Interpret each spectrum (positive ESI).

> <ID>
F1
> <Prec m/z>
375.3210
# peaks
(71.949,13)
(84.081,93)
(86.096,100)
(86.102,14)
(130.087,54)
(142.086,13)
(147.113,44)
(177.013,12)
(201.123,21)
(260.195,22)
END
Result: Composition C20H43N2O4+; not identified further. A better scan would help confirm this. The spectrum may be mixed. RT = 647 s CE 50.
Peaks: 84.081: C5H10N+; 86.096: C5H12N+; 130.087: C6H12NO2+; 142.086: C7H12NO2+; 147.113: C6H15N2O2+; 201.123: C9H17N2O3+

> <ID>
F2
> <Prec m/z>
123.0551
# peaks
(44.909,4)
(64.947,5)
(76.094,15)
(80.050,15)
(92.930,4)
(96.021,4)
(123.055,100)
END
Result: [M+H]+ of C6H6N2O; best candidate, uncertain: Nicotinamide, NC(=O)c1cccnc1. RT = 647 s CE 50.

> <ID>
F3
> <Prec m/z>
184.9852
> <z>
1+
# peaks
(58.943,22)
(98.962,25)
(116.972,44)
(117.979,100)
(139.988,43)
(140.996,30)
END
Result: Likely inorganic or metal-containing ion. RT = 647 s CE 50.

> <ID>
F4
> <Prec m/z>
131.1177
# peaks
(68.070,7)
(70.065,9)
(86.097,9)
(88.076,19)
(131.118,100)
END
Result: C6H15N2O+; most likely C6H14N2O as [M+H]+. No structure assigned. RT = 646 s CE 50.
Peaks: 70.065: C4H8N+; 86.097: C5H12N+; 88.076: C4H10NO+; 131.118: precursor

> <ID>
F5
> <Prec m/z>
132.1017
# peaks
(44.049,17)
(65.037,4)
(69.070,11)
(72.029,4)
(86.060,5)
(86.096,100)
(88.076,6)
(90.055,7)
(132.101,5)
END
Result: [M+H]+ of C6H13NO2; probably Leucine, CC(C)CC(N)C(=O)O or a near isomer. Class: Carboxylic acids and derivatives. RT = 646 s CE 50.
Peaks: 44.049: C2H6N+; 69.070: C5H9+; 86.060: C4H8NO+; 86.096: C5H12N+; 88.076: C4H10NO+; 90.055: C3H8NO2+; 132.101: precursor
Chance of each structure for C6H13NO2 [M+H]+: Leucine, CC(C)CC(N)C(=O)O 81%; other 19%

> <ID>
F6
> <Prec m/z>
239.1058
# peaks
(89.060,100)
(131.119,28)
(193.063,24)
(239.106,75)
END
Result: Best ion formula, uncertain: C8H19N2O4S+. The spectrum may be mixed. RT = 647 s CE 50.
Peaks: 89.060: C4H9O2+; 131.119: C6H15N2O+; 193.063: C6H13N2O3S+; 239.106: precursor
Chance of each structure for C8H18N2O4S [M+H]+: 4-(2-Hydroxyethyl)-1-piperazineethanesulfonic acid, O=S(=O)(O)CCN1CCN(CCO)CC1 42%; other 58%

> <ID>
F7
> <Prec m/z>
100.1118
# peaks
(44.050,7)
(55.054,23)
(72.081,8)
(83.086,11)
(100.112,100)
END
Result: C6H14N+; most likely C6H13N as [M+H]+. No structure assigned. RT = 649 s CE 50.
Peaks: 44.050: C2H6N+; 55.054: C4H7+; 72.081: C4H10N+; 83.086: C6H11+; 100.112: precursor
Chance of each structure for C6H13N [M+H]+: Cyclohexylamine, NC1CCCCC1 8%; CC1CCCCN1 7%; other 85%

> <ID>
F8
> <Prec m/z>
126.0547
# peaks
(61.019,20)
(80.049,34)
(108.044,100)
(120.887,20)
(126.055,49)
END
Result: C6H8NO2+; most likely C6H7NO2 as [M+H]+. No structure assigned. The spectrum may be mixed. RT = 647 s CE 50.
Peaks: 80.049: C5H6N+; 108.044: C6H6NO+; 126.055: precursor

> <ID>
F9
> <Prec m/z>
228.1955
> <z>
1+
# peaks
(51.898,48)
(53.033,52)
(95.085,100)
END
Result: Composition C13H26NO2+; not identified further. RT = 648 s CE 50.

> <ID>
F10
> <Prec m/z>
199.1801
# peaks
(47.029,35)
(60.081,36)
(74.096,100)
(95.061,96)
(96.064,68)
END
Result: C11H23N2O+; most likely C11H22N2O as [M+H]+. No structure assigned. The spectrum may be mixed. RT = 647 s CE 50.
Peaks: 60.081: C3H10N+; 74.096: C4H12N+; 95.061: C5H7N2+

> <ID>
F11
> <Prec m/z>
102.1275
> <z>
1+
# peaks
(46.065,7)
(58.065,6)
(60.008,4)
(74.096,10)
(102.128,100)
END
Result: Likely Triethylamine, CCN(CC)CC (C6H15N, [M+H]+). Class: Organonitrogen compounds. RT = 648 s CE 50.
Peaks: 46.065: C2H8N+; 58.065: C3H8N+; 74.096: C4H12N+; 102.128: precursor
Chance of each structure for C6H15N [M+H]+: Triethylamine, CCN(CC)CC 71%; other 29%

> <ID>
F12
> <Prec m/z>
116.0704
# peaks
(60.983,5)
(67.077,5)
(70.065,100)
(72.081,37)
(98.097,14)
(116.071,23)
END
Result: C5H10NO2+; most likely C5H9NO2 as [M+H]+. No structure assigned. Class: Carboxylic acids and derivatives. RT = 646 s CE 50.
Peaks: 70.065: C4H8N+; 72.081: C4H10N+; 116.071: precursor
Chance of each structure for C5H9NO2 [M+H]+: Proline, O=C(O)C1CCCN1 42%; 3-amino-4,4-dimethyloxetan-2-one, CC1(C)OC(=O)C1N 3%; other 55%

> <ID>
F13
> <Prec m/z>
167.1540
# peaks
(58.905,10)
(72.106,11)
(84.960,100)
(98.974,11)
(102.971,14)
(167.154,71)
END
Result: Best ion formula, uncertain: C10H19N2+. Much of the strong signal is not assigned to this ion. The spectrum may be mixed. RT = 646 s CE 50.

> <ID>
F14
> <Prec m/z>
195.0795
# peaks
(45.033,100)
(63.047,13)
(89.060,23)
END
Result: [M+H]+ of C6H14N2O3S; best candidate, uncertain: 2-piperazin-1-ylethanesulfonic acid, O=S(=O)(O)CCN1CCNCC1. A better scan would help confirm this. The spectrum may be mixed. RT = 649 s CE 50.
Peaks: 45.033: C2H5O+; 89.060: C4H9O2+
Chance of each structure for C6H14N2O3S [M+H]+: 2-piperazin-1-ylethanesulfonic acid, O=S(=O)(O)CCN1CCNCC1 62%; other 38%

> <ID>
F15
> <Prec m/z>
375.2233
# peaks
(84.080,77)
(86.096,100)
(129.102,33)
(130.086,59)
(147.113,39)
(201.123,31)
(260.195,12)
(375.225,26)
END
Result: [M+H]+ of C16H30N4O6; a weak lead is aspartylisoleucyllysine, CCC(C)C(NC(=O)C(N)CC(=O)O)C(=O)NC(CCCCN)C(=O)O or something close to it. RT = 646 s CE 50.
Peaks: 84.080: C5H10N+; 86.096: C5H12N+; 129.102: C6H13N2O+; 130.086: C6H12NO2+; 147.113: C6H15N2O2+; 201.123: C9H17N2O3+; 375.225: precursor
Chance of each structure for C16H30N4O6 [M+H]+: aspartylleucyllysine, CC(C)CC(NC(=O)C(N)CC(=O)O)C(=O)NC(CCCCN)C(=O)O 10%; aspartylisoleucyllysine, CCC(C)C(NC(=O)C(N)CC(=O)O)C(=O)NC(CCCCN)C(=O)O 9%; other 81%

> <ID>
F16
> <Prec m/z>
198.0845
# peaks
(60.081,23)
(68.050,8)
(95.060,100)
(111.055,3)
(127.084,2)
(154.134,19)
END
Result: Likely Citrulline, NC(=O)NCCCC(N)C(=O)O (C6H13N3O3, [M+Na]+). This ion alone may not settle the call. The spectrum may be mixed. RT = 648 s CE 50.
Peaks: 60.081: C3H10N+; 68.050: C4H6N+; 95.060: C5H7N2+

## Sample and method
Organism or sample type: Homo sapiens (uninfected)
MS platform: Thermo Orbitrap Exploris 240
This injection: treatment: vehicle (DMSO); time: 12 h; material: red blood cells; health: uninfected; chromatography: HILIC; Atlantis Premier BEH Z-HILIC (100 x 2.1mm, 1.7um)
Study: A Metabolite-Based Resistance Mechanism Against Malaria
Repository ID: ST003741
